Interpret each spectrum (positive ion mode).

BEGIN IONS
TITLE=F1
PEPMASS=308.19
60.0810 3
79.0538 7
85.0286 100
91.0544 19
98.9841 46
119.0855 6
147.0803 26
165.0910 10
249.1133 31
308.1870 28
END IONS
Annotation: By mass alone: 119.0855 C9H11+, 91.0544 C7H7+, 85.0286 C4H5O2+, 79.0538 C6H7+. Possible markers: 91.0544 (benzyl or tropylium), 85.0286 (the acylcarnitine marker). Formula: undetermined. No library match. It comes off at 278 s.

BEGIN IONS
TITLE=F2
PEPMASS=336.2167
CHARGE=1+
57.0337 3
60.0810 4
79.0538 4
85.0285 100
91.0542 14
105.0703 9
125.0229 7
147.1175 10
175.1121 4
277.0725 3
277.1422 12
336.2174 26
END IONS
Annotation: By mass alone: 125.0229 C6H5O3+, 105.0703 C8H9+, 91.0542 C7H7+, 85.0285 C4H5O2+. Possible markers: 85.0285 (the acylcarnitine marker). Formula: undetermined. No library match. It comes off at 279 s.

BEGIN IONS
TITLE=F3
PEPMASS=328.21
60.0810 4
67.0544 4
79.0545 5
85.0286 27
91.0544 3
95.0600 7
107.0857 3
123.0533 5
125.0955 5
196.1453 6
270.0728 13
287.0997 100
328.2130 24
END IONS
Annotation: By mass alone: 95.0600 C5H7N2+, 85.0286 C4H5O2+. Possible markers: 85.0286 (the acylcarnitine marker). Formula: undetermined. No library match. It comes off at 279 s.

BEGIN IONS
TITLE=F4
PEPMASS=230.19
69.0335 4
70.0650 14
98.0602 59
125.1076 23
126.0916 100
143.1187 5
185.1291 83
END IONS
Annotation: By mass alone: 70.0650 C4H8N+. Formula: undetermined. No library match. It comes off at 279 s.

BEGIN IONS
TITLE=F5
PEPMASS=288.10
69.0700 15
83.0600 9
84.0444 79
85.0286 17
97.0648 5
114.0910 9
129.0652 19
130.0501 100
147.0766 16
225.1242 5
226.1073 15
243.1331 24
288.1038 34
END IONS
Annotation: By mass alone: 147.0766 C5H11N2O3+, 130.0501 C5H8NO3+, 114.0910 C6H12NO+, 97.0648 C6H9O+, 85.0286 C4H5O2+, 84.0444 C4H6NO+, 83.0600 C4H7N2+, 69.0700 C5H9+. Possible markers: 84.0444 (glutamate or glutamine fragment). Formula: undetermined. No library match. It comes off at 280 s.

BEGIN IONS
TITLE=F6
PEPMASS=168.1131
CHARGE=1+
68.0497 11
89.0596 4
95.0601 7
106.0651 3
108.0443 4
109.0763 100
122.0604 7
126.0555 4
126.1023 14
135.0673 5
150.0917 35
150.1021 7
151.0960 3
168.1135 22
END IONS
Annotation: By mass alone: 126.1023 C6H12N3+, 122.0604 C7H8NO+, 109.0763 C6H9N2+, 95.0601 C5H7N2+, 68.0497 C4H6N+. Formula: undetermined. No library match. It comes off at 280 s.

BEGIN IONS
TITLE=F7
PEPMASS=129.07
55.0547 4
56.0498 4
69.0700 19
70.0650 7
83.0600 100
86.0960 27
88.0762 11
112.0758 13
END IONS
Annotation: Formula: undetermined. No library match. It comes off at 280 s.

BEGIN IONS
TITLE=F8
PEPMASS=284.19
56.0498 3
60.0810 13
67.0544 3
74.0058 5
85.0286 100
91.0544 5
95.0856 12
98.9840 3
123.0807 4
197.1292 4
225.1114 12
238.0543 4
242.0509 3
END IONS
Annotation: By mass alone: 95.0856 C7H11+, 91.0544 C7H7+, 60.0810 C3H10N+. Formula: undetermined. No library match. It comes off at 280 s.

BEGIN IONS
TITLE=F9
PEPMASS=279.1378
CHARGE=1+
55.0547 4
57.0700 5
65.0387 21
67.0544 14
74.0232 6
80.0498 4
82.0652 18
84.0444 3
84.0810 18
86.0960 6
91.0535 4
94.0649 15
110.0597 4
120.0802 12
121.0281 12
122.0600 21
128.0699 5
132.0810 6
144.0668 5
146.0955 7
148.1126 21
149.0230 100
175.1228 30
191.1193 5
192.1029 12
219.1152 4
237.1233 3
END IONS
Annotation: By mass alone: 148.1126 C10H14N+, 132.0810 C9H10N+, 121.0281 C7H5O2+, 94.0649 C6H8N+, 86.0960 C5H12N+, 84.0810 C5H10N+, 82.0652 C5H8N+, 74.0232 C2H4NO2+, 67.0544 C5H7+, 65.0387 C5H5+, 57.0700 C4H9+. Possible markers: 84.0810 (lysine or pipecolate immonium). Formula: undetermined. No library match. It comes off at 281 s.

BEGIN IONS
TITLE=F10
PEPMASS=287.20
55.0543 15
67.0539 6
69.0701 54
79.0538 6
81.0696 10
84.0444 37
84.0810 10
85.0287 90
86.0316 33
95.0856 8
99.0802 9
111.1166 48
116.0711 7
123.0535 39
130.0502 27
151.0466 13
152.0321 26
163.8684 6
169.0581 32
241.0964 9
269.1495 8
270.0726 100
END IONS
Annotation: By mass alone: 111.1166 C8H15+, 99.0802 C6H11O+, 95.0856 C7H11+, 85.0287 C4H5O2+, 84.0810 C5H10N+, 84.0444 C4H6NO+, 81.0696 C6H9+, 79.0538 C6H7+, 69.0701 C5H9+, 67.0539 C5H7+, 55.0543 C4H7+. Possible markers: 84.0444 (glutamate or glutamine fragment). Formula: undetermined. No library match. It comes off at 282 s.

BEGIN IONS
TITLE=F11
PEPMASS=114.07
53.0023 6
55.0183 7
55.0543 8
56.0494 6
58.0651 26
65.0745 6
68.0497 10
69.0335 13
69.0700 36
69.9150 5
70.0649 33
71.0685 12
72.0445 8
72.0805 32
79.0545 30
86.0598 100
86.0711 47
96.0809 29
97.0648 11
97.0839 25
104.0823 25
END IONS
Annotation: Formula: undetermined. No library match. It comes off at 284 s.

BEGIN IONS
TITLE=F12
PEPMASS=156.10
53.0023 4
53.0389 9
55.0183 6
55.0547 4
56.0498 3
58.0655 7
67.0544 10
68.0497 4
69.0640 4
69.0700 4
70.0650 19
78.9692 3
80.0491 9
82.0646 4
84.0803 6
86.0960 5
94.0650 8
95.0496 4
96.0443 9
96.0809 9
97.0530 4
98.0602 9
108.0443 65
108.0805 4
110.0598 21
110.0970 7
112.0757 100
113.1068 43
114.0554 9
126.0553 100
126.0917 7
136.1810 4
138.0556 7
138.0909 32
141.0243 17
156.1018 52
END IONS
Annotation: By mass alone: 138.0909 C8H12NO+, 112.0757 C6H10NO+, 110.0598 C6H8NO+, 98.0602 C5H8NO+, 96.0443 C5H6NO+, 94.0650 C6H8N+, 86.0960 C5H12N+, 80.0491 C5H6N+, 70.0650 C4H8N+, 58.0655 C3H8N+. Possible markers: 70.0650 (proline immonium). Formula: undetermined. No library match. It comes off at 284 s.

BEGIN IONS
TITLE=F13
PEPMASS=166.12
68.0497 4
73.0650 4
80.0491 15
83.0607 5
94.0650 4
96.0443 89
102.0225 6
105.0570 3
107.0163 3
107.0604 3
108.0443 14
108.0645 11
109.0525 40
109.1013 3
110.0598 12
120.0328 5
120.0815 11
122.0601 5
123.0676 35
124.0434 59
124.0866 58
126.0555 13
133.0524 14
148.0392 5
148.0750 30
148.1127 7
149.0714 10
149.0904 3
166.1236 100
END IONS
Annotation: By mass alone: 124.0866 C6H10N3+. Formula: undetermined. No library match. It comes off at 285 s.

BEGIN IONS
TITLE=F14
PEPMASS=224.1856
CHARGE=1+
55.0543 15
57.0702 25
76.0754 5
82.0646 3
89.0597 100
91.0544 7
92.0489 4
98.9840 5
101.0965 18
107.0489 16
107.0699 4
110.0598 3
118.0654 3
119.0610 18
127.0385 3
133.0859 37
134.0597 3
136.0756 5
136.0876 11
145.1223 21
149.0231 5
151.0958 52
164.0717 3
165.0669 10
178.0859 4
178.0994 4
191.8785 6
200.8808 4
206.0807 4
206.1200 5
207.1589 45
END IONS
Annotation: By mass alone: 76.0754 C3H10NO+. Formula: undetermined. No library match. It comes off at 286 s.

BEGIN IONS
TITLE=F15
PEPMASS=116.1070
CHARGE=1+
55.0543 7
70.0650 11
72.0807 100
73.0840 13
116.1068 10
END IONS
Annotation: By mass alone: 72.0807 C4H10N+, 70.0650 C4H8N+, 55.0543 C4H7+. Formula: undetermined. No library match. It comes off at 286 s.

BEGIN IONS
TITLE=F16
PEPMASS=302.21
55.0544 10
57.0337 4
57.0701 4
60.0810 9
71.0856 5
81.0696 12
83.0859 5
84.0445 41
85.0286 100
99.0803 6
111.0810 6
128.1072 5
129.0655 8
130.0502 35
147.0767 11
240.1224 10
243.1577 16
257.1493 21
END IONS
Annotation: By mass alone: 128.1072 C7H14NO+, 111.0810 C7H11O+, 99.0803 C6H11O+, 85.0286 C4H5O2+, 84.0445 C4H6NO+, 81.0696 C6H9+, 71.0856 C5H11+, 60.0810 C3H10N+, 55.0544 C4H7+. Possible markers: 85.0286 (the acylcarnitine marker), 84.0445 (glutamate or glutamine fragment). Formula: undetermined. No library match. It comes off at 286 s.

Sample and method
Organism or sample type: Homo sapiens
Mass spectrometer: Q Exactive
Study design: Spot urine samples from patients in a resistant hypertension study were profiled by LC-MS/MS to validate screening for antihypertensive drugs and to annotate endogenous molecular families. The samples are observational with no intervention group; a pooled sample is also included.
Sample metadata: clinical group: resistant hypertension patients; method: pHILIC, Q Exactive, positive mode MS/MS; smoking: ExSmoker; extract: chloroform/methanol/water (1:3:1); material: urine
Study: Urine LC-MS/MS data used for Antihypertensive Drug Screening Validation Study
